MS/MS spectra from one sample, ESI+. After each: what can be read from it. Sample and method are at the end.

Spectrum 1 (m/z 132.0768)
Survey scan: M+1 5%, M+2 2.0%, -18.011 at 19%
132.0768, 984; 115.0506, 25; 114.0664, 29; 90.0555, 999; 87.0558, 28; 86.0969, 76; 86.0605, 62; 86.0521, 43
[M+H]+ of C4H9N3O2; best candidate, uncertain: Creatine, CN(CC(=O)O)C(=N)N. Class: Carboxylic acids and derivatives. (p = 0.68). It comes off at 8.9 min. CE 35.
Candidates for C4H9N3O2 [M+H]+, with the chance of each: Creatine, CN(CC(=O)O)C(=N)N (68%) | other (32%)
Assigned peaks: 90.0555 C3H8NO2+ (loss of CH2N2) | 132.0768 precursor

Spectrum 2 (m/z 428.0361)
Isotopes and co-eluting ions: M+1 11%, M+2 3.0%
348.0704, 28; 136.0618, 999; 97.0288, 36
[M+H]+ of C10H15N5O10P2; best candidate, uncertain: Adenosine 5'-diphosphate, Nc1ncnc2c1ncn2C1OC(COP(=O)(O)OP(=O)(O)O)C(O)C1O. Class: Purine nucleotides. (p = 0.69). It comes off at 8.9 min. CE 35.
Candidates for C10H15N5O10P2 [M+H]+, with the chance of each: Adenosine 5'-diphosphate, Nc1ncnc2c1ncn2C1OC(COP(=O)(O)OP(=O)(O)O)C(O)C1O (69%) | Adenosine 3',5'-diphosphate, Nc1ncnc2c1ncn2C1OC(COP(=O)(O)O)C(OP(=O)(O)O)C1O (5%) | other (26%)

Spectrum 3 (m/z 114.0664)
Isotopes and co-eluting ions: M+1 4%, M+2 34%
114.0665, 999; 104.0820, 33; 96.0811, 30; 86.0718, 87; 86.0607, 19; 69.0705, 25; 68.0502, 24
Composition C4H8N3O+; not identified further. It comes off at 8.9 min. CE 35.

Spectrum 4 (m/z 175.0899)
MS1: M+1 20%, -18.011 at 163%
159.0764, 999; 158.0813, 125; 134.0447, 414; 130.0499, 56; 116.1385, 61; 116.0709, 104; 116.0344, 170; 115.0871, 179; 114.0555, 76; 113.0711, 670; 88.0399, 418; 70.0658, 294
Small ions: 115.0871 C5H11N2O+, 113.0711 C5H9N2O+, 70.0658 C4H8N+. It comes off at 9.0 min. CE 35.

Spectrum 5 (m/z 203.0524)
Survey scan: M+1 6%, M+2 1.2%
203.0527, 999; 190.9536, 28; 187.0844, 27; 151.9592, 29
Composition C6H12NaO6+; not identified further. This ion alone may not settle the call. It comes off at 9.0 min. CE 35.

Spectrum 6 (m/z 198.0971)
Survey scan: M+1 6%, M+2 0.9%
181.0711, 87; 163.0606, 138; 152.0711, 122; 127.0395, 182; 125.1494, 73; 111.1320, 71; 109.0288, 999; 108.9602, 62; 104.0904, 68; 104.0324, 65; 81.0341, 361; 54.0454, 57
[M+NH4]+ of C6H12O6; probably myo-Inositol, OC1C(O)C(O)C(O)C(O)C1O or a near isomer. (p = 0.79). It comes off at 9.0 min. CE 35.
Candidates for C6H12O6 [M+NH4]+, with the chance of each: myo-Inositol, OC1C(O)C(O)C(O)C(O)C1O (79%) | other (21%)
Assigned peaks: 81.0341 C5H5O+ | 109.0288 C6H5O2+ (loss of H11NO4) | 127.0395 C6H7O3+ (loss of H9NO3) | 163.0606 C6H11O5+ (loss of H2O + NH3) | 181.0711 C6H13O6+ (loss of NH3)

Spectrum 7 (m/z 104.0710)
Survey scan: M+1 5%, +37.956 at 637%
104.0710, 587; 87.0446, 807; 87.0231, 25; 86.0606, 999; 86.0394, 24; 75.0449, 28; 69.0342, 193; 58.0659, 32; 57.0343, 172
[M+H]+ of C4H9NO2, probably gamma-Aminobutyric acid, NCCCC(=O)O. (p = 0.73). It comes off at 9.1 min. CE 35.
Candidates for C4H9NO2 [M+H]+, with the chance of each: gamma-Aminobutyric acid, NCCCC(=O)O (73%) | other (27%)
Assigned peaks: 57.0343 C3H5O+ (loss of CH5NO) | 69.0342 C4H5O+ (loss of H2O + NH3) | 86.0606 C4H8NO+ (loss of H2O) | 87.0446 C4H7O2+ (loss of NH3) | 104.0710 precursor

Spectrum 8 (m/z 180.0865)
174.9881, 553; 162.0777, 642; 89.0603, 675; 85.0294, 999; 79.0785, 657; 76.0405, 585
C6H14NO5+; most likely C6H13NO5 as [M+H]+. No structure assigned. (p = 0.70) The spectrum may be mixed. It comes off at 9.1 min. CE 35.
Candidates for C6H13NO5 [M+H]+, with the chance of each: Glucosamine, NC1C(O)OC(CO)C(O)C1O (48%) | 2-amino-3,4,5,6-tetrahydroxyhexanal, NC(C=O)C(O)C(O)C(O)CO (12%) | other (40%)
Assigned peaks: 76.0405 C2H6NO2+ | 85.0294 C4H5O2+ (loss of C2H9NO3) | 89.0603 C4H9O2+ (loss of C2H5NO3)

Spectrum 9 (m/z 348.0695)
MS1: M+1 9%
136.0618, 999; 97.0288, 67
[M+H]+ of C10H14N5O7P, probably adenosine 5'-monophosphate, Nc1ncnc2c1ncn2C1OC(COP(=O)(O)O)C(O)C1O. Class: Purine nucleotides. (p = 0.78). It comes off at 9.1 min. CE 35.
Candidates for C10H14N5O7P [M+H]+, with the chance of each: adenosine 5'-monophosphate, Nc1ncnc2c1ncn2C1OC(COP(=O)(O)O)C(O)C1O (78%) | 2'-Adenylic acid, Nc1ncnc2c1ncn2C1OC(CO)C(O)C1OP(=O)(O)O (4%) | other (18%)
Assigned peaks: 97.0288 C5H5O2+

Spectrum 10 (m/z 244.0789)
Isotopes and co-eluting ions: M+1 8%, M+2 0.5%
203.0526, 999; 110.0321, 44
Tentative formulas, best first: C14H14NOS+ (57% of fragment height); C8H15NNaO6+ (64% of fragment height). It comes off at 9.2 min. CE 35.

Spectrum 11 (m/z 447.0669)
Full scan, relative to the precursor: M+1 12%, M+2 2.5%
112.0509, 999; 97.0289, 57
[M+H]+ of C11H20N4O11P2; probably Cdp-ethanolamine, NCCOP(=O)(O)OP(=O)(O)OCC1OC(n2ccc(N)nc2=O)C(O)C1O or a near isomer. Class: Pyrimidine nucleotides. (p = 0.83). It comes off at 9.2 min. CE 35.
Candidates for C11H20N4O11P2 [M+H]+, with the chance of each: Cdp-ethanolamine, NCCOP(=O)(O)OP(=O)(O)OCC1OC(n2ccc(N)nc2=O)C(O)C1O (50%) | NCCOP(=O)(OCC1OC(n2ccc(N)nc2=O)C(O)C1O)OP(=O)(O)O (4%) | other (46%)
Assigned peaks: 97.0289 C5H5O2+ | 112.0509 C4H6N3O+

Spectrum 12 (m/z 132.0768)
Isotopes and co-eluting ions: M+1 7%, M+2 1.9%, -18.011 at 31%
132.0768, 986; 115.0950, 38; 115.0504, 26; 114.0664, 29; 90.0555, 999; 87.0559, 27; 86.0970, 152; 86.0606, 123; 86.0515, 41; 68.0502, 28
[M+H]+ of C4H9N3O2; best candidate, uncertain: Creatine, CN(CC(=O)O)C(=N)N. Class: Carboxylic acids and derivatives. (p = 0.68). It comes off at 9.2 min. CE 35.
Candidates for C4H9N3O2 [M+H]+, with the chance of each: Creatine, CN(CC(=O)O)C(=N)N (68%) | other (32%)
Assigned peaks: 90.0555 C3H8NO2+ (loss of CH2N2) | 132.0768 precursor

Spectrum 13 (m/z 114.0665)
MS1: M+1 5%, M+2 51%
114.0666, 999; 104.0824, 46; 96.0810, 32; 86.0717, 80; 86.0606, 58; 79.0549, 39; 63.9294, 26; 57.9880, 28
Composition C4H8N3O+; not identified further. A better scan would help confirm this. It comes off at 9.3 min. CE 35.

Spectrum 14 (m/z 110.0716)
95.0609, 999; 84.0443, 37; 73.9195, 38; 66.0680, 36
Ion formula probably C5H8N3+. It comes off at 9.3 min. CE 35.

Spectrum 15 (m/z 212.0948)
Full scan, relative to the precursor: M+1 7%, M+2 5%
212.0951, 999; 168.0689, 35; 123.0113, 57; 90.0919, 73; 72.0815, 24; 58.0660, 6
Composition C7H18NO4S+; not identified further. Class: Organic sulfonic acids and derivatives. (p = 1.00). It comes off at 9.3 min. CE 35.
Candidates for C7H17NO4S [M+H]+, with the chance of each: C[N+](C)(CCO)CCCS(=O)(=O)[O-] (30%) | other (70%)
Assigned peaks: 58.0660 C3H8N+ | 72.0815 C4H10N+ | 90.0919 C4H12NO+ | 123.0113 C3H7O3S+ (loss of C4H11NO) | 168.0689 C5H14NO3S+ (loss of C2H4O) | 212.0951 precursor

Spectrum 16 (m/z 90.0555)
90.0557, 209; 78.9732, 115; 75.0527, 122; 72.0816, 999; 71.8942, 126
Composition C3H8NO2+; not identified further. A better scan would help confirm this. Some main peaks are unassigned, so the spectrum may be mixed. It comes off at 9.3 min. CE 35.

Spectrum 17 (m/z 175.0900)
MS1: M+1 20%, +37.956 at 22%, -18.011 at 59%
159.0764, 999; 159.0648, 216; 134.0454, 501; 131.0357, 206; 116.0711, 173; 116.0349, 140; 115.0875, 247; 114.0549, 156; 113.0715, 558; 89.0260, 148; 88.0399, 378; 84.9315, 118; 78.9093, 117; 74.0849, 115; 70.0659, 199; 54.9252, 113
Small ions: 115.0875 C5H11N2O+, 113.0715 C5H9N2O+, 70.0659 C4H8N+. It comes off at 9.3 min. CE 35.

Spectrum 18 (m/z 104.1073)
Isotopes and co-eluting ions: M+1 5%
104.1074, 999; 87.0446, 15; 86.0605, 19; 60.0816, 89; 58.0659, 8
[M]+ of C5H14NO, probably Choline, C[N+](C)(C)CCO. Class: Organonitrogen compounds. A better scan would help confirm this. (p = 0.83). It comes off at 9.3 min. CE 35.
Candidates for C5H14NO [M]+, with the chance of each: Choline, C[N+](C)(C)CCO (83%) | other (17%)
Assigned peaks: 58.0659 C3H8N+ dimethyliminium | 60.0816 C3H10N+ protonated trimethylamine | 104.1074 precursor

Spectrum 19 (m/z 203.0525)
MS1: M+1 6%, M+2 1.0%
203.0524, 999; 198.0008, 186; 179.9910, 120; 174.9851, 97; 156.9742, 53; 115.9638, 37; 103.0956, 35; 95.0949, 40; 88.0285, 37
Ion formula probably C6H12NaO6+. This ion alone may not settle the call. It comes off at 9.4 min. CE 35.

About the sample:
Organism or sample type: Mus musculus
Instrument: Thermo Q Exactive Orbitrap
Study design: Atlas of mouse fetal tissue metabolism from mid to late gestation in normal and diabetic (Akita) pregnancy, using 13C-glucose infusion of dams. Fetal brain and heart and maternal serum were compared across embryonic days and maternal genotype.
Sample: treatment: 13C-glucose infusion of dam for 3 hours; health: diabetic pregnancy (hyperglycemic); time: embryonic day 18; genotype: Akita diabetic dam; material: fetal brain
Title: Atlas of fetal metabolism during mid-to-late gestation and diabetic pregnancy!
